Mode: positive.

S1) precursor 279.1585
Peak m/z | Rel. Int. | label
149.023 | 100 | C8H5O3+
Call: Tentatively Dibutyl phthalate, CCCCOC(=O)c1ccccc1C(=O)OCCCC or a related isomer (C16H22O4, [M+H]+). Likely class: Benzene and substituted derivatives. Confidence 0.52. RT 9.1 min.
Ranked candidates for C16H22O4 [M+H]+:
Dibutyl phthalate, CCCCOC(=O)c1ccccc1C(=O)OCCCC: 0.52
Diisobutyl phthalate, CC(C)COC(=O)c1ccccc1C(=O)OCC(C)C: 0.07
MEHP, CCCCC(CC)COC(=O)c1ccccc1C(=O)O: 0.05
other: 0.36

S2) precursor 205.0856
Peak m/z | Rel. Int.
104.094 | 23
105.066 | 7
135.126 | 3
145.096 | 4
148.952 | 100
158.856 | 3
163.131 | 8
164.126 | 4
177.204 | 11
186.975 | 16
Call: Ion formula probably C12H13O3+. A better scan would help confirm this. Some main peaks are unassigned, so the spectrum may be mixed. RT 9.2 min.

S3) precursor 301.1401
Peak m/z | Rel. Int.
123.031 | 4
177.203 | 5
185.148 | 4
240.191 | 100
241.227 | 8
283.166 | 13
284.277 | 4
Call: Ion formula probably C16H22NaO4+. A better scan would help confirm this. RT 9.4 min.

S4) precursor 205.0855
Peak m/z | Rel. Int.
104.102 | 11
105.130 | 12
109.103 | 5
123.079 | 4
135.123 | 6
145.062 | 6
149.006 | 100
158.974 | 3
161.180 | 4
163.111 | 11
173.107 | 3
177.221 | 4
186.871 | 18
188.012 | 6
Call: Ion formula probably C12H13O3+. A better scan would help confirm this. Some main peaks are unassigned, so the spectrum may be mixed. RT 9.4 min.

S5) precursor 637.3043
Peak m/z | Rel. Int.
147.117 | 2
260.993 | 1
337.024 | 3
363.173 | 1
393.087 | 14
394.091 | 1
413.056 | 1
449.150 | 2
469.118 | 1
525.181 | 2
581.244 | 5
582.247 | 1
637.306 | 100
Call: Neutral losses: C4H8 to 581.244. Fragments with one fitting formula: 147.117 C11H15+. RT 9.5 min.

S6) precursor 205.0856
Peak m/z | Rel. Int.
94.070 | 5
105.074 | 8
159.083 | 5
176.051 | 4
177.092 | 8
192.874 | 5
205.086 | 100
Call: Ion formula probably C12H13O3+. A better scan would help confirm this. RT 9.6 min.

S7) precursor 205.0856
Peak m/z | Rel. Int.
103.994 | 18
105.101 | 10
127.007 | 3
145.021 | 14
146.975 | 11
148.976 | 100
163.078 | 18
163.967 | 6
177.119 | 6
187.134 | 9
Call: Ion formula probably C12H13O3+. A better scan would help confirm this. Some main peaks are unassigned, so the spectrum may be mixed. RT 9.6 min.

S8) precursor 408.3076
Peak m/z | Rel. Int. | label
109.065 | 6 | C7H9O+
109.100 | 6 | 
123.081 | 5 | C8H11O+
131.153 | 5 | 
136.073 | 5 | C6H11NNaO+
137.018 | 28 | 
150.087 | 5 | 
164.106 | 7 | 
166.082 | 4 | 
178.120 | 6 | C9H17NNaO+
181.026 | 4 | 
189.003 | 4 | 
201.853 | 4 | 
206.151 | 9 | C11H21NNaO+
210.012 | 5 | 
221.175 | 8 | C11H25O4+
248.162 | 28 | C13H23NNaO2+
249.164 | 21 | 
250.178 | 57 | C13H25NNaO2+
266.173 | 56 | C13H25NNaO3+
267.176 | 45 | 
268.178 | 13 | 
306.850 | 8 | 
322.817 | 50 | 
328.833 | 8 | 
334.271 | 100 | C19H37NNaO2+
340.827 | 11 | 
362.124 | 6 | 
390.296 | 8 | C22H41NNaO3+
408.308 | 30 | precursor
Call: Ion formula probably C22H43NNaO4+. This ion alone may not settle the call. Confidence 0.82. RT 9.8 min.

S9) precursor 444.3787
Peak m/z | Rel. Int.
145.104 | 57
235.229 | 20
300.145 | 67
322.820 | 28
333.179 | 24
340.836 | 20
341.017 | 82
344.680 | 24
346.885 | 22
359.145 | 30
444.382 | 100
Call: Ion formula probably C24H50N3O4+. A better scan would help confirm this. RT 9.9 min.

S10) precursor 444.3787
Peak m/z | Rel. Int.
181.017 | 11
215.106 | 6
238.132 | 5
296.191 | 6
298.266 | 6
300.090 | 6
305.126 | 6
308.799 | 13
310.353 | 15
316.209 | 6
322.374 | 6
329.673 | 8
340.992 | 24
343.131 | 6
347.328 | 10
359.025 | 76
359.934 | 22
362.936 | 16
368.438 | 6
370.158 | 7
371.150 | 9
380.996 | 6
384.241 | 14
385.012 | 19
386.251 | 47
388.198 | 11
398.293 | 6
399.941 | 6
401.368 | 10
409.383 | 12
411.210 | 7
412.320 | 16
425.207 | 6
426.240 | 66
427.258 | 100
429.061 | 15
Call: Ion formula probably C24H50N3O4+. A better scan would help confirm this. Some main peaks are unassigned, so the spectrum may be mixed. RT 9.9 min.

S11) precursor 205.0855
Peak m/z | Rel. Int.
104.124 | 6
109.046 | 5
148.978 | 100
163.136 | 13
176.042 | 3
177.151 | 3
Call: Ion formula probably C12H13O3+. Some main peaks are unassigned, so the spectrum may be mixed. RT 9.9 min.

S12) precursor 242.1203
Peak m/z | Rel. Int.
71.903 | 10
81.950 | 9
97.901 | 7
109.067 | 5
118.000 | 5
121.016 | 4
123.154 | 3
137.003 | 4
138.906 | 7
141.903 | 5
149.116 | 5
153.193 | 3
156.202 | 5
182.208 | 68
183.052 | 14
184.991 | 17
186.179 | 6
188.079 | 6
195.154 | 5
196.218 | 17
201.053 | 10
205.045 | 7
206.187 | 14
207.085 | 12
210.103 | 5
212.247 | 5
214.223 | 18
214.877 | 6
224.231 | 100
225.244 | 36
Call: Ion formula probably C12H20NO2S+. A better scan would help confirm this. Some main peaks are unassigned, so the spectrum may be mixed. RT 9.9 min.

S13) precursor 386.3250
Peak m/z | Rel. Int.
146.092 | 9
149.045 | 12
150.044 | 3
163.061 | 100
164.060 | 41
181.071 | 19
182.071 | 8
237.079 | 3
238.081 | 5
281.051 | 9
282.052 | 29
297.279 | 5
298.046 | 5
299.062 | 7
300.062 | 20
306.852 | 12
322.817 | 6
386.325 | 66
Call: Ion formula probably C22H44NO4+. A better scan would help confirm this. Some main peaks are unassigned, so the spectrum may be mixed. RT 9.9 min.

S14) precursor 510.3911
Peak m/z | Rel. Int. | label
104.107 | 100 | C5H14NO+
125.000 | 4 | 
184.073 | 20 | C5H15NO4P+
510.392 | 66 | precursor
Call: Likely the lipid LPC O-18:0 (C26H56NO6P, [M+H]+). Confidence 0.75. RT 10.0 min.

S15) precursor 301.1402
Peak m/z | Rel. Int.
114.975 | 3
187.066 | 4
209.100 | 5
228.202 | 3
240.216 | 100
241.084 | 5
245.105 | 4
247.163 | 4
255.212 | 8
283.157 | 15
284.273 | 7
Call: The ion is C16H22NaO4+. This ion alone may not settle the call. RT 10.1 min.

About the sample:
Species: Homo sapiens
Acquired on: LTQ Velos ETD
Preparation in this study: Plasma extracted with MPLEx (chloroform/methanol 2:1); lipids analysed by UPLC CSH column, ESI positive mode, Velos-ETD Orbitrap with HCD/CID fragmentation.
Method: LC-MS/MS lipidomics, positive mode
Material: blood plasma
Clinical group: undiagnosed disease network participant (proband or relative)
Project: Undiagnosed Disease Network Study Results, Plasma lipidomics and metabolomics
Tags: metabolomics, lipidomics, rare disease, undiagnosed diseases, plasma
